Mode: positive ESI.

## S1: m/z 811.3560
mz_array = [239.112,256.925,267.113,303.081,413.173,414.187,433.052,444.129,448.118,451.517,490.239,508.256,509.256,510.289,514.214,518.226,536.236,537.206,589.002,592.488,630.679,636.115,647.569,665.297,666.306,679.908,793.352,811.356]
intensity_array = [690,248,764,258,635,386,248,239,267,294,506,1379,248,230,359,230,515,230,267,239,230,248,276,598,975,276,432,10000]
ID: Neutral losses: C6H10O4 to 665.297. Elutes at 2.0 min.

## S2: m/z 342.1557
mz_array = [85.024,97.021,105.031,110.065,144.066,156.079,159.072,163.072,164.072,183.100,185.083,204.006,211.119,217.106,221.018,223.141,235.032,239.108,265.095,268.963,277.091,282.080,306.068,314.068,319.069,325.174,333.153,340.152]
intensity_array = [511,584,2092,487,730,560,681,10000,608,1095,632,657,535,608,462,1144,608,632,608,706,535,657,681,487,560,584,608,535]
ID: Tentative composition C16H24NO7+. This spectrum alone may not be enough to confirm it. Much of the strong signal is not assigned to this ion. Elutes at 2.0 min.

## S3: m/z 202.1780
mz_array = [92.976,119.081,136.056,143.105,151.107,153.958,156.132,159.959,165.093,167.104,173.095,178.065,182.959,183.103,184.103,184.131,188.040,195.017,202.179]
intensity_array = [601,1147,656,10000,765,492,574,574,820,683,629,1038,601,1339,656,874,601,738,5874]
ion = ["","","","C8H15O2+ (C3H9N lost)","","","","","","","","","","","","","","","C11H24NO2+ precursor"]
ID: Ion formula C11H24NO2+; adduct and structure open. A better scan would help confirm this. Elutes at 2.6 min.
Ranked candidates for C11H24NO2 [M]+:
- Hexanoylcholine, CCCCCC(=O)OCC[N+](C)(C)C (17%)
- 2-(2,3-dimethylbutanoyloxy)ethyl-trimethylazanium, CC(C)C(C)C(=O)OCC[N+](C)(C)C (4%)
- something else (79%)

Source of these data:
Source: Homo sapiens
Mass spectrometer: maXis
This injection: clinical group: healthy; material: skin
Dataset: DrugMetabolism
Repository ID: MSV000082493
